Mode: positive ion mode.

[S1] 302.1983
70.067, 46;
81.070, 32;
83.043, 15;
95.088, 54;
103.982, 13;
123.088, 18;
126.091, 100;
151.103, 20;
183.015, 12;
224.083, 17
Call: Best ion formula, uncertain: C15H28NO5+. A better scan would help confirm this. Much of the strong signal is not assigned to this ion. Retention time: 1.8 min.

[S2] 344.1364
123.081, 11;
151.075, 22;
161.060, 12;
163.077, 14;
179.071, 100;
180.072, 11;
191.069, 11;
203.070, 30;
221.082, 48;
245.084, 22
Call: Tentatively COc1cc(O)c(CCC(=O)O)cc1C1OC(=O)C(C)(O)C1O (C15H18O8, [M+NH4]+). Class: Phenylpropanoic acids. Estimated probability 0.63. Retention time: 1.9 min.
Structure candidates for C15H18O8 [M+NH4]+, most likely first: COc1cc(O)c(CCC(=O)O)cc1C1OC(=O)C(C)(O)C1O, p=0.63 | not listed, p=0.37
Assigned peaks: 123.081 = C8H11O+ | 151.075 = C9H11O2+ | 161.060 = C10H9O2+ | 163.077 = C10H11O2+ | 179.071 = C10H11O3+ | 191.069 = C11H11O3+ | 203.070 = C12H11O3+ | 221.082 = C12H13O4+ | 245.084 = C14H13O4+

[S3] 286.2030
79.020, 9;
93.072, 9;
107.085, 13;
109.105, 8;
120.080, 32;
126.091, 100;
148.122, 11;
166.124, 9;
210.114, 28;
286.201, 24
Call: Best ion formula, uncertain: C15H28NO4+. Estimated probability 0.52. Retention time: 2.2 min.
Assigned peaks: 93.072 = C7H9+ | 107.085 = C8H11+ | 120.080 = C8H10N+ | 126.091 = C7H12NO+ | 166.124 = C10H16NO+ | 286.201 = precursor

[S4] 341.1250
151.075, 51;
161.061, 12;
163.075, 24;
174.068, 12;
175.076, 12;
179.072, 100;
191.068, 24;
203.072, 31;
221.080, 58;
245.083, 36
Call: C16H21O8+; most likely C16H20O8 as [M+H]+. No structure assigned. Estimated probability 0.77. Retention time: 2.2 min.
Assigned peaks: 151.075 = C9H11O2+ | 161.061 = C10H9O2+ | 163.075 = C10H11O2+ | 175.076 = C11H11O2+ | 179.072 = C10H11O3+ | 203.072 = C12H11O3+ | 221.080 = C12H13O4+ | 245.083 = C14H13O4+

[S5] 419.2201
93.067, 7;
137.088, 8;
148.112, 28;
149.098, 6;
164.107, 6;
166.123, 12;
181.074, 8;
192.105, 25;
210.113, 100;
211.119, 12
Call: Best ion formula, uncertain: C22H31N2O6+. This ion alone may not settle the call. Estimated probability 0.76. Retention time: 2.3 min.
Assigned peaks: 93.067 = C2H9N2O2+ | 148.112 = C10H14N+ | 149.098 = C10H13O+ | 164.107 = C10H14NO+ | 166.123 = C10H16NO+ | 210.113 = C11H16NO3+

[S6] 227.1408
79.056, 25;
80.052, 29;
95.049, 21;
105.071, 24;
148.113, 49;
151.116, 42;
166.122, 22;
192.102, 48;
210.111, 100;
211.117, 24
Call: Ion formula C11H19N2O3+; adduct and structure open. Class: Azolidines. Estimated probability 0.97. Retention time: 2.3 min.
Structure candidates for C11H15NO3 [M+NH4]+, most likely first: CCC1C2=CCCN3C(=O)OC(C1O)C23, p=0.30 | not listed, p=0.70
Assigned peaks: 79.056 = C6H7+ | 95.049 = C6H7O+ | 105.071 = C8H9+ | 148.113 = C10H14N+ | 166.122 = C10H16NO+ | 192.102 = C11H14NO2+ | 210.111 = C11H16NO3+

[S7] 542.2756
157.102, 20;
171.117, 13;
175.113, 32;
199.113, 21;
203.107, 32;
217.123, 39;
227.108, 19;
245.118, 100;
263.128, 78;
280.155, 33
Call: Best ion formula, uncertain: C30H40NO8+. Estimated probability 0.58. Retention time: 2.7 min.
Assigned peaks: 157.102 = C12H13+ | 171.117 = C13H15+ | 175.113 = C12H15O+ | 199.113 = C14H15O+ | 203.107 = C13H15O2+ | 217.123 = C14H17O2+ | 227.108 = C15H15O2+ | 245.118 = C15H17O3+ | 263.128 = C15H19O4+ | 280.155 = C15H22NO4+

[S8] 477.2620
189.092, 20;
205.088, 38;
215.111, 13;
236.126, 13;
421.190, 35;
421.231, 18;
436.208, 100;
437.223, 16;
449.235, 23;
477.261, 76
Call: Best ion formula, uncertain: C28H38NaO5+. This ion alone may not settle the call. Retention time: 3.5 min.

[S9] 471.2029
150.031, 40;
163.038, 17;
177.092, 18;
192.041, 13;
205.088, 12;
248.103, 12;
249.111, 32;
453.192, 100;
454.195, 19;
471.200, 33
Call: Likely CCCCCc1cc2cc(O)cc(Oc3c(O)cc(O)c(C(=O)O)c3CCCCC)c2c(=O)o1 (C26H30O8, [M+H]+). Estimated probability 0.77. Retention time: 3.7 min.
Structure candidates for C26H30O8 [M+H]+, most likely first: CCCCCc1cc2cc(O)cc(Oc3c(O)cc(O)c(C(=O)O)c3CCCCC)c2c(=O)o1, p=0.77 | Physodic acid, CCCCCC(=O)Cc1cc(O)cc2c1C(=O)Oc1cc(O)c(C(=O)O)c(CCCCC)c1O2, p=0.06 | not listed, p=0.17
Assigned peaks: 163.038 = C9H7O3+ | 177.092 = C11H13O2+ | 205.088 = C12H13O3+ | 249.111 = C14H17O4+ (piece *Oc1cc(O)cc2cc(CCCCC)oc(=O)c12) | 453.192 = C26H29O7+ | 471.200 = precursor

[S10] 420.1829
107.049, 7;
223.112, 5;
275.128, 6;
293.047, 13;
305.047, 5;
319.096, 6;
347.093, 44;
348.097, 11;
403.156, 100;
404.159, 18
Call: Best ion formula, uncertain: C25H26NO5+. Estimated probability 0.52. Retention time: 3.9 min.
Assigned peaks: 107.049 = C7H7O+ | 223.112 = C16H15O+ | 275.128 = C16H19O4+ | 293.047 = C17H9O5+ | 319.096 = C20H15O4+ | 347.093 = C21H15O5+ | 403.156 = C25H23O5+

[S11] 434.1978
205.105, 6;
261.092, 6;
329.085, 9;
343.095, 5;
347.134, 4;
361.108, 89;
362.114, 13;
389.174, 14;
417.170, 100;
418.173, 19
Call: Best ion formula, uncertain: C26H28NO5+. A better scan would help confirm this. Estimated probability 0.76. Retention time: 4.0 min.
Assigned peaks: 261.092 = C18H13O2+ | 361.108 = C22H17O5+ | 389.174 = C25H25O4+ | 417.170 = C26H25O5+

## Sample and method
Acquired on: Maxis II HD Bruker q-TOF
Run type: standard
Data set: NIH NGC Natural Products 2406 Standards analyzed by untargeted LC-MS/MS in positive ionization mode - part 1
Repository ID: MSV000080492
